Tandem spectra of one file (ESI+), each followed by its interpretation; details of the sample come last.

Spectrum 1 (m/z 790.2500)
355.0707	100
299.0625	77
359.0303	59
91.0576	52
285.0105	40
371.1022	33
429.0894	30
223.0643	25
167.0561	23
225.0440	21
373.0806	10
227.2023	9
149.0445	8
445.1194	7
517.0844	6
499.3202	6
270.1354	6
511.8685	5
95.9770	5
Reads as siloxane background ion. (p = 0.95). tR 12.6 min.

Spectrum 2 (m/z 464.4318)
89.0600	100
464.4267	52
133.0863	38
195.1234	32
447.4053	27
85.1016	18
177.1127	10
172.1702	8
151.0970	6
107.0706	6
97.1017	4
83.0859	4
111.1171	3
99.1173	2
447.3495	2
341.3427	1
Mass differences fit NH3 to 447.4053. Small ions: 172.1702 C10H22NO+, 133.0863 C6H13O3+, 107.0706 C4H11O3+, 89.0600 C4H9O2+, 85.1016 C6H13+. Commonly read as 133.0863 (polyethylene glycol unit), 89.0600 (polyethylene glycol unit), though other structures fit. tR 12.6 min.

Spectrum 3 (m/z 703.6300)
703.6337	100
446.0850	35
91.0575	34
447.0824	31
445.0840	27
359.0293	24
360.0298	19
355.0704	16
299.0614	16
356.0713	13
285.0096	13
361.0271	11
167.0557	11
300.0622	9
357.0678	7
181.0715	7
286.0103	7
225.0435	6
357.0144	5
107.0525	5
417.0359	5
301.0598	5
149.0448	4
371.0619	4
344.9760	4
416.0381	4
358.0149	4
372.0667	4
Ion formula C42H84N2NaO4+; adduct and structure open. This ion alone may not settle the call. tR 12.5 min.

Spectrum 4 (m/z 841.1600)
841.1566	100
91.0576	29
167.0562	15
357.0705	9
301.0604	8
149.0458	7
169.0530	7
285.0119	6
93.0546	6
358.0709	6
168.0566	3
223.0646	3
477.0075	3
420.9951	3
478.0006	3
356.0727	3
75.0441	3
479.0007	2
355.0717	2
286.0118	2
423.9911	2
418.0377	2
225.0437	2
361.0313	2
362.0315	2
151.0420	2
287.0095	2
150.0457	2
Small ions: 93.0546 C3H9O3+, 75.0441 C3H7O2+. tR 12.7 min.

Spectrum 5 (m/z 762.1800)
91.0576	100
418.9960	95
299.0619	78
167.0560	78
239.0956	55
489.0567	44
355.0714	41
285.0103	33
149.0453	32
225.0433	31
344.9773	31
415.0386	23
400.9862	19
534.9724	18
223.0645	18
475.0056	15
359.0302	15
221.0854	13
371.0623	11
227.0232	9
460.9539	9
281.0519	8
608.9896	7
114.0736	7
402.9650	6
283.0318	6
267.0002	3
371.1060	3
Reads as siloxane background ion. (p = 0.95). tR 12.6 min.

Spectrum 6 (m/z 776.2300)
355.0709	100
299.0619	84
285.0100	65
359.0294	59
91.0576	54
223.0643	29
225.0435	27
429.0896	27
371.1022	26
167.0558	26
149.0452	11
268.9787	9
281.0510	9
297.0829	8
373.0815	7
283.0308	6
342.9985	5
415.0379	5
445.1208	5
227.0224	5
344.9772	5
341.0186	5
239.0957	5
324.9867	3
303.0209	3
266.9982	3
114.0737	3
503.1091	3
Reads as siloxane background ion. (p = 0.95). tR 12.7 min.

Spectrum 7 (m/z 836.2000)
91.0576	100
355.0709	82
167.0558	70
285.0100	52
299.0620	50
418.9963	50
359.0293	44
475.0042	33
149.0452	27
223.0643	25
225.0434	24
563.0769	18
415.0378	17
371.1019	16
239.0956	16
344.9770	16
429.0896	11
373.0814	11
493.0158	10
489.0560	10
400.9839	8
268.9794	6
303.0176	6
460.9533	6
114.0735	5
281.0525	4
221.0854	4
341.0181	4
Reads as siloxane background ion. (p = 0.95). tR 12.8 min.

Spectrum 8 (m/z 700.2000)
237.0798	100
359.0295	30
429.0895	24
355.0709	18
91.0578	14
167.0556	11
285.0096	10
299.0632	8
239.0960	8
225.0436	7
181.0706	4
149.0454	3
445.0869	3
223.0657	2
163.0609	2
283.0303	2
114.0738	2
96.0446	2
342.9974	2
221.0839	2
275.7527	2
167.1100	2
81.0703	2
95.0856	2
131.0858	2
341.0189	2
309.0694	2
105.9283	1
Reads as siloxane background ion. (p = 0.95). tR 12.5 min.

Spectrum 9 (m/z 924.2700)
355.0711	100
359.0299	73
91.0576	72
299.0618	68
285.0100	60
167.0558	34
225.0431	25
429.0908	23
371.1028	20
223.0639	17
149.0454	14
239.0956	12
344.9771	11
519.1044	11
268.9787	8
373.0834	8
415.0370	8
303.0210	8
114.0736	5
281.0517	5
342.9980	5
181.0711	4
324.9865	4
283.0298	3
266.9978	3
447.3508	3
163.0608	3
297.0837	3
Reads as siloxane background ion. (p = 0.95). tR 12.6 min.

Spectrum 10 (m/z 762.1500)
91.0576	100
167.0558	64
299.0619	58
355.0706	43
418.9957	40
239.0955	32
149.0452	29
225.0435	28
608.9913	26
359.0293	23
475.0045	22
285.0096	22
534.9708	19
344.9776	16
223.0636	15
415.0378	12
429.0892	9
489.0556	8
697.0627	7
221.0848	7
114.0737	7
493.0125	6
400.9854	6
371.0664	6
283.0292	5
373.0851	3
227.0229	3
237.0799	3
Reads as siloxane background ion. (p = 0.95). tR 12.5 min.

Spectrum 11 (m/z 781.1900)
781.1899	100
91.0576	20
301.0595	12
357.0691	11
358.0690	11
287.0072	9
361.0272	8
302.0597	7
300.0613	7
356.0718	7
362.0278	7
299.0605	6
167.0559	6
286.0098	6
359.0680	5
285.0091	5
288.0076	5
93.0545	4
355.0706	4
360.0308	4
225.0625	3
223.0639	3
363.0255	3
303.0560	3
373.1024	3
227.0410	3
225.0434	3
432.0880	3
Small ions: 93.0545 C3H9O3+. tR 12.6 min.

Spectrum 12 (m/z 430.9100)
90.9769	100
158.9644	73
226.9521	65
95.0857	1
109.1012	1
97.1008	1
Reads as inorganic or metal-containing ion. (p = 0.80). tR 12.6 min.

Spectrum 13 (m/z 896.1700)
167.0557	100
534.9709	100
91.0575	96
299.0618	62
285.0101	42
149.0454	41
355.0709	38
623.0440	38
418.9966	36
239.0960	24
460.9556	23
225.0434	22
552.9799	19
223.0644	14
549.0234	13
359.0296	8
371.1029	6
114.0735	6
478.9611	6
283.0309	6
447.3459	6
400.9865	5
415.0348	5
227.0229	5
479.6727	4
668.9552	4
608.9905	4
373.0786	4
Reads as siloxane background ion. This scan alone may not settle the call. (p = 0.93). tR 12.6 min.

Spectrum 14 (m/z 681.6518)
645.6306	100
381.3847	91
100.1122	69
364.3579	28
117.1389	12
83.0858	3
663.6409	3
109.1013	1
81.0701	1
[M+H]+ of C42H84N2O4; a weak lead is CCCCCCC(O)CCCCCCCCCCC(=O)NCCCCCCNC(=O)CCCCCCCCCCC(O)CCCCCC or something close to it. Class: Fatty Acyls. (p = 0.59). tR 12.5 min.
Chance of each structure for C42H84N2O4 [M+H]+: CCCCCCC(O)CCCCCCCCCCC(=O)NCCCCCCNC(=O)CCCCCCCCCCC(O)CCCCCC: 59% | not listed: 41%
Peak assignments: 100.1122: C6H14N+ | 117.1389: C6H17N2+ | 364.3579: C24H46NO+ | 381.3847: C24H49N2O+ | 645.6306: C42H81N2O2+ (2 H2O lost)

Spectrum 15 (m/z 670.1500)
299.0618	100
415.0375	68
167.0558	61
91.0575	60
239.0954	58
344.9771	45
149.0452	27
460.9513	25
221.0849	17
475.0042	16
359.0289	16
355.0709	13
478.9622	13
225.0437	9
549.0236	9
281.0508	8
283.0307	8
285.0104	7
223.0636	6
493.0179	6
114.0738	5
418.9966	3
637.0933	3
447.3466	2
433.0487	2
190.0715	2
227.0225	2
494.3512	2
Reads as siloxane background ion. (p = 0.95). tR 12.5 min.

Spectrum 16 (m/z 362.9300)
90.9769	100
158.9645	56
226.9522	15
Likely salt cluster ion: C2H9O10SNa6+. (p = 0.97). tR 12.7 min.

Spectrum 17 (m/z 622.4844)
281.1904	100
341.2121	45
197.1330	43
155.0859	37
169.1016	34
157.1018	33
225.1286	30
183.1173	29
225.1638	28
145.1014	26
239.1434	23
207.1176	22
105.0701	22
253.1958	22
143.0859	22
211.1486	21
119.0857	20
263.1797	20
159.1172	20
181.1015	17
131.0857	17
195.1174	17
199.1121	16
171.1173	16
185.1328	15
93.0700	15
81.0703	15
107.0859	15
Best ion formula, uncertain: C40H64NO4+. This ion alone may not settle the call. (p = 0.51). tR 12.7 min.
Peak assignments: 81.0703: C6H9+ | 93.0700: C7H9+ | 105.0701: C8H9+ | 107.0859: C8H11+ | 119.0857: C9H11+ | 131.0857: C10H11+ | 143.0859: C11H11+ | 145.1014: C11H13+ | 155.0859: C12H11+ | 157.1018: C12H13+ | 159.1172: C12H15+ | 169.1016: C13H13+ | 171.1173: C13H15+ | 181.1015: C14H13+ | 183.1173: C14H15+ | 185.1328: C14H17+ | 195.1174: C15H15+ | 197.1330: C15H17+ | 199.1121: C14H15O+ | 207.1176: C16H15+ | 211.1486: C16H19+ | 225.1286: C16H17O+ | 225.1638: C17H21+ | 239.1434: C17H19O+ | 253.1958: C19H25+ | 263.1797: C20H23+ | 281.1904: C20H25O+ | 341.2121: C22H29O3+

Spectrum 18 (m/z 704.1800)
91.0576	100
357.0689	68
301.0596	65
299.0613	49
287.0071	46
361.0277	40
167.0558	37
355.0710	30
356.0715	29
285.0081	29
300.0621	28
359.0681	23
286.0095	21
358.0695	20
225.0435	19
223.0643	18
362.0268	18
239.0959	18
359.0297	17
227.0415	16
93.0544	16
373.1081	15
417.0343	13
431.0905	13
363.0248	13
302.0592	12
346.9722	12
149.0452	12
Small ions: 93.0544 C3H9O3+. tR 12.8 min.

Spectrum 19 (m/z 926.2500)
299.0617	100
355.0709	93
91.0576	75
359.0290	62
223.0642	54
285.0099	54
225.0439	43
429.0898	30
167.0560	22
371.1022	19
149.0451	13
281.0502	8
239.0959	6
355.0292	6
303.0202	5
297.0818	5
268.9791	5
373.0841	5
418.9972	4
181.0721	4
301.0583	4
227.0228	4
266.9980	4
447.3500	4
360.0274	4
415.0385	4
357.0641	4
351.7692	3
Reads as siloxane background ion. (p = 0.95). tR 12.7 min.

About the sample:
Source given for the study: environmental samples
Mass spectrometer: Q Exactive
Preparation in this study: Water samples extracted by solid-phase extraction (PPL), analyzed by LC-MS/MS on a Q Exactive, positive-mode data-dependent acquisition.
Extract: solid-phase extraction (PPL)
Setting: coral reef, Moorea
Material: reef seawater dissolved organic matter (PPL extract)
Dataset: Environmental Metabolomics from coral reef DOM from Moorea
Keywords: DOM, Coral Reef, Moorea, Diossolved Organic Matter, Environmental Metabolomics
Repository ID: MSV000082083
